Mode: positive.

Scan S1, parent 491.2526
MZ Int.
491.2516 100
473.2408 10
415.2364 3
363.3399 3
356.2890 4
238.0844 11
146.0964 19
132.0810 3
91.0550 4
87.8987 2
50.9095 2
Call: Mass differences fit H2O to 473.2408. Low-mass fragments fit 146.0964 C10H12N+, 132.0810 C9H10N+, 91.0550 C7H7+. Tentative formulas, best first: C27H36N2NaO5+ (71% of fragment height). Observed at 2.7 min.

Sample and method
Organism: Solanum tuberosum
Instrument: Orbitrap
Material: tuber skin (periderm)
Extract: methanol with 1% acetic acid
